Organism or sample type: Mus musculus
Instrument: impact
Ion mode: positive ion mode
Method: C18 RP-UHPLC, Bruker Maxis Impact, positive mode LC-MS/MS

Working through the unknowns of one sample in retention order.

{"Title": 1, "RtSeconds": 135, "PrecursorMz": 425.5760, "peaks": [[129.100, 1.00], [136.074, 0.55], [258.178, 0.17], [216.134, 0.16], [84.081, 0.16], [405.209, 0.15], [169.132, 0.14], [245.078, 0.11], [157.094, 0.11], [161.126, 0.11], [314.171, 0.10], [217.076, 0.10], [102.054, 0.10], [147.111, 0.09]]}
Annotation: Small ions: 147.111 C6H15N2O2+, 102.054 C4H8NO2+, 84.081 C5H10N+. No formula scored well. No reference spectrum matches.

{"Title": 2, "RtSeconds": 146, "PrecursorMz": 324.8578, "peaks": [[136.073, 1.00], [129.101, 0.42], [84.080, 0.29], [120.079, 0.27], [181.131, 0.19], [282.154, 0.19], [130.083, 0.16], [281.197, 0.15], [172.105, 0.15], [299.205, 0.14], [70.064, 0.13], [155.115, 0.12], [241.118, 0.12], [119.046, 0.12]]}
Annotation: Small ions: 84.080 C5H10N+, 70.064 C4H8N+. No formula scored well. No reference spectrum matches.

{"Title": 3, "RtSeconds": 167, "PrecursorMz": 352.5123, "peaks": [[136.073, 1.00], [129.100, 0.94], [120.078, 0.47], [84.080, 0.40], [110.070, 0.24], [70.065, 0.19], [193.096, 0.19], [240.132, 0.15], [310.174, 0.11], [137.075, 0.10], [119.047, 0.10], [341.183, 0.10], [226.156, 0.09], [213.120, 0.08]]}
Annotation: Small ions: 84.080 C5H10N+, 70.065 C4H8N+. No formula scored well. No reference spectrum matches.

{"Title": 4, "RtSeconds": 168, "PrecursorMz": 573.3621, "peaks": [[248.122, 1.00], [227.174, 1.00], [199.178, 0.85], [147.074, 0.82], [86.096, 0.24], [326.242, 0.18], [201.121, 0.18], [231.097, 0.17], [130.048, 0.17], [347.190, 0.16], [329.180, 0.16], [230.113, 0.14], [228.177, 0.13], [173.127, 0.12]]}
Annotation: [M+H]+ of C26H48N6O8; a weak lead is CCC(C)C(NC(=O)C(N)CC(C)C)C(=O)NC(C(=O)NC(C(=O)NC(CCC(N)=O)C(=O)O)C(C)O)C(C)C or something close to it. Confidence 0.52.
Peaks:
  m/z 86.096 C5H12N+
  m/z 173.127 C8H17N2O2+
  m/z 227.174 C12H23N2O2+
  m/z 230.113 C9H16N3O4+
  m/z 326.242 C17H32N3O3+
  m/z 329.180 C14H25N4O5+
Candidates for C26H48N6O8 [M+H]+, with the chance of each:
  CCC(C)C(NC(=O)C(N)CC(C)C)C(=O)NC(C(=O)NC(C(=O)NC(CCC(N)=O)C(=O)O)C(C)O)C(C)C (0.25)
  none of these (0.75)

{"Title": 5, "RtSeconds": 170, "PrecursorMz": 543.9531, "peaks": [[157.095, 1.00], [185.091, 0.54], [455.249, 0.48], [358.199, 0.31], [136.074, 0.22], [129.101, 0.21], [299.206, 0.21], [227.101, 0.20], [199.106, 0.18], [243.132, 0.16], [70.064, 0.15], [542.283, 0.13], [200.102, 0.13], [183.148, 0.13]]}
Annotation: Small ions: 70.064 C4H8N+. No formula scored well. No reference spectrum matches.

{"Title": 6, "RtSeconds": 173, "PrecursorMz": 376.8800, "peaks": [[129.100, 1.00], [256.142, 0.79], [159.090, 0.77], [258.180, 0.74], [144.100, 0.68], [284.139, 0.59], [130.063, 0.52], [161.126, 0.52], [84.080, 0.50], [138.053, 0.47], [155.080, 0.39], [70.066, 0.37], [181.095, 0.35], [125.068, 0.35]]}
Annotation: Small ions: 84.080 C5H10N+, 70.066 C4H8N+. No formula scored well. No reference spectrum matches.

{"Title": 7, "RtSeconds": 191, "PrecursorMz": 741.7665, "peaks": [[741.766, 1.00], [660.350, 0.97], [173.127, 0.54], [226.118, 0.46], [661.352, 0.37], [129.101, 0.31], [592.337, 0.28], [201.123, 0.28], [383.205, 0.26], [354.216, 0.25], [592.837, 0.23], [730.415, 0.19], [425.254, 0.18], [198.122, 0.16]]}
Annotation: No formula scored well. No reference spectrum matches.

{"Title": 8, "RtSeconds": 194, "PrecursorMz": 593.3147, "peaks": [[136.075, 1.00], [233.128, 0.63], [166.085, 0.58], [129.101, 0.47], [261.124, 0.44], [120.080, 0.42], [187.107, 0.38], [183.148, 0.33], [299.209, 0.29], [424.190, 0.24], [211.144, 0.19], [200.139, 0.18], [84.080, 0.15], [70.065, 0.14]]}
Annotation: Small ions: 84.080 C5H10N+, 70.065 C4H8N+. No formula scored well. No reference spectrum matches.

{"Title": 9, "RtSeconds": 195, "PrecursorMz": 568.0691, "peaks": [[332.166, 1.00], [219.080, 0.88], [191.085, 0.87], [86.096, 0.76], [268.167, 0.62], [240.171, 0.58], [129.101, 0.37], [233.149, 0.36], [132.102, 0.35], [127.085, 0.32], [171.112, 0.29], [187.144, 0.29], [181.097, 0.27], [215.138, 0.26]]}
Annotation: Small ions: 86.096 C5H12N+. No formula scored well. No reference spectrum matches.

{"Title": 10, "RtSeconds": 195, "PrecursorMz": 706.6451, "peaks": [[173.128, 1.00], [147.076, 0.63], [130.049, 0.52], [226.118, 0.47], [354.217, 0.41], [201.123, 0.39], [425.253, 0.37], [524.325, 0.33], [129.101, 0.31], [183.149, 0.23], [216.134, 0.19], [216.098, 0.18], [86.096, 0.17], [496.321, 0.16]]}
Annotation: Small ions: 147.076 C5H11N2O3+, 86.096 C5H12N+. No formula scored well. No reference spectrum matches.

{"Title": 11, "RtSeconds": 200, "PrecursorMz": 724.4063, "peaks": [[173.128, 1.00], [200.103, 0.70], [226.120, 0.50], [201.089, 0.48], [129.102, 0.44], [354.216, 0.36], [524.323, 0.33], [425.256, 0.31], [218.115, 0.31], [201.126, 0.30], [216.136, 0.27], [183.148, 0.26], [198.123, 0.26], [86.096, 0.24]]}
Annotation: Small ions: 86.096 C5H12N+. No formula scored well. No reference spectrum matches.

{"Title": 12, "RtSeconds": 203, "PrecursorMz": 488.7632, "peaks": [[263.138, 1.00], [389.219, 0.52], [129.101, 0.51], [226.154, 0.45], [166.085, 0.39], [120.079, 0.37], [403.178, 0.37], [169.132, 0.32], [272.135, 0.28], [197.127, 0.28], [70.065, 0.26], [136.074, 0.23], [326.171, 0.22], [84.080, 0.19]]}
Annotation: Small ions: 84.080 C5H10N+, 70.065 C4H8N+. No formula scored well. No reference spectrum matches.

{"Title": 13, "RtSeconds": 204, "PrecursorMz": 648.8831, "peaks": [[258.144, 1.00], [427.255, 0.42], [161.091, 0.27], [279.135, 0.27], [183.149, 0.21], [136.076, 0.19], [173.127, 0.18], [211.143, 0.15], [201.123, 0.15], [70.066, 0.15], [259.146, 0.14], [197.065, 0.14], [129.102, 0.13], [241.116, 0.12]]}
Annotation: Small ions: 161.091 C6H13N2O3+, 70.066 C4H8N+. No formula scored well. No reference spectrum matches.

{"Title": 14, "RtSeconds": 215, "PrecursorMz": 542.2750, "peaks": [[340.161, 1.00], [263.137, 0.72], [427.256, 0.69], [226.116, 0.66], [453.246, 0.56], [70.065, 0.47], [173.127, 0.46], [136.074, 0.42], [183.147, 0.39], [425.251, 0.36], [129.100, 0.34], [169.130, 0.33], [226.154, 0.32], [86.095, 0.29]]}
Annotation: Small ions: 86.095 C5H12N+, 70.065 C4H8N+. No formula scored well. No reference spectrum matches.

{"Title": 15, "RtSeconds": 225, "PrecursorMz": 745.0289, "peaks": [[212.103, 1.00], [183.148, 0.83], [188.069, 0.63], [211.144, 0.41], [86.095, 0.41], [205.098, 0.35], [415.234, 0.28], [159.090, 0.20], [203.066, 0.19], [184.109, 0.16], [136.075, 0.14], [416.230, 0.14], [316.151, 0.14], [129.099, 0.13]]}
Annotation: Small ions: 86.095 C5H12N+. No formula scored well. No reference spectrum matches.

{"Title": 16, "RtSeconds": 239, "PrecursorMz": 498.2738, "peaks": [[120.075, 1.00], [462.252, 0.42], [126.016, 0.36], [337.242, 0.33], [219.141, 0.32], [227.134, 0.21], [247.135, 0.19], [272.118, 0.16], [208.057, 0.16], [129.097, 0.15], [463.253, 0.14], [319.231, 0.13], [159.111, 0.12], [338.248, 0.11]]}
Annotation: Neutral losses: 2 H2O to 462.252. No formula scored well. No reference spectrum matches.

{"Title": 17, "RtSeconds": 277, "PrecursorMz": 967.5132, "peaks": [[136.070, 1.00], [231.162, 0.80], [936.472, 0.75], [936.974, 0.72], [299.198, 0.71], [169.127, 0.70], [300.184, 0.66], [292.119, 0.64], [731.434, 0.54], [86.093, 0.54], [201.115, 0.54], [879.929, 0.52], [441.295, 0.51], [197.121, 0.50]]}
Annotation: Neutral losses: CH5N to 936.472. No formula scored well. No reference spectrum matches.

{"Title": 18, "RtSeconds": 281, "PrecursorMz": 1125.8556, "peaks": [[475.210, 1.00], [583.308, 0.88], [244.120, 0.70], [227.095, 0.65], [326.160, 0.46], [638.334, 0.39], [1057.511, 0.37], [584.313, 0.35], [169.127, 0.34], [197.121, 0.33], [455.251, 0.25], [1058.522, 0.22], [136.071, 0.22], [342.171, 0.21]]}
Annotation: Ion formula probably C67H118N2O9P+. Confidence 0.52.
Peaks:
  m/z 326.160 C16H24NO6+
  m/z 342.171 C20H24NO4+
  m/z 638.334 C32H51N2O9P+•

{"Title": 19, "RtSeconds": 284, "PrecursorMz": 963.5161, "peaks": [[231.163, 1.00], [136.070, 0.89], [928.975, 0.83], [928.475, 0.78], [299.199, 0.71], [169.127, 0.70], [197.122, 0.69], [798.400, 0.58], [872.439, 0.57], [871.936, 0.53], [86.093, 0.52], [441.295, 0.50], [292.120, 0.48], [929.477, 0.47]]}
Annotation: Neutral losses: H2O + NH3 to 928.475. No formula scored well. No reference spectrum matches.

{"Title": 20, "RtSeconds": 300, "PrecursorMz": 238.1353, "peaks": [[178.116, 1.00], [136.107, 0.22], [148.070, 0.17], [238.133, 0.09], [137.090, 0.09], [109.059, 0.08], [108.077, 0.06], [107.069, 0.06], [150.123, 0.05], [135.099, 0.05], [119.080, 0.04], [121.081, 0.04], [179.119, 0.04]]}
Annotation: No formula scored well. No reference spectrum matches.

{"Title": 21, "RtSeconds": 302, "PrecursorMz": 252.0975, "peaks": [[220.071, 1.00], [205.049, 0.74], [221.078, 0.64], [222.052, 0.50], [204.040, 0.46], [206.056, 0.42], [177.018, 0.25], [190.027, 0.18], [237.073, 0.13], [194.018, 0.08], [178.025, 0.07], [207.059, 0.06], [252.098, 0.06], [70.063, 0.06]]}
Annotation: Neutral losses: CH4O to 220.071, C2H6O to 206.056. Formula candidates: C11H14N3O4+, score 0.89. Top candidate: [M+H]+ of C11H13N3O4. Assuming C11H14N3O4+: main product ions: 222.052 C9H8N3O4+, 220.071 C10H10N3O3+, 206.056 C9H8N3O3+, 204.040 C9H6N3O3+, 194.018 C7H4N3O4+, 178.025 C7H4N3O3+, 177.018 C9H5O4+. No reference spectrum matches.

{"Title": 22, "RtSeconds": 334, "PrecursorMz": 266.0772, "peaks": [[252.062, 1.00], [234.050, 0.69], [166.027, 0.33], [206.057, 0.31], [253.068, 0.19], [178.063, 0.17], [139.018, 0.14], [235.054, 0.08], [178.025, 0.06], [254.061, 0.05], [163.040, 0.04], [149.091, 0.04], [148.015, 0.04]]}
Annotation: Likely metal adduct ion. Confidence 0.78.

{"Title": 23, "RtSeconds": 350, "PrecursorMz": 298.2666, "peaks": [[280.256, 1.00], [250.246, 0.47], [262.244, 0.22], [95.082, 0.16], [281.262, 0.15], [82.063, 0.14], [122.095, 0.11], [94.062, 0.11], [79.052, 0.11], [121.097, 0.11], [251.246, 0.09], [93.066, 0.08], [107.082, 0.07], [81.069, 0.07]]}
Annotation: Neutral losses: H2O to 280.256, 2 H2O to 262.244. No formula scored well. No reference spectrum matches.

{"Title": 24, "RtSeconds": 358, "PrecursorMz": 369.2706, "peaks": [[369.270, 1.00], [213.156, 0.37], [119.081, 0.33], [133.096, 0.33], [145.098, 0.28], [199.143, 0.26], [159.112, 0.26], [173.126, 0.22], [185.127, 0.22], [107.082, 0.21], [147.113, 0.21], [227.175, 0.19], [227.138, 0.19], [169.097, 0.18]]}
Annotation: Small ions: 133.096 C5H13N2O2+. No formula scored well. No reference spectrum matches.
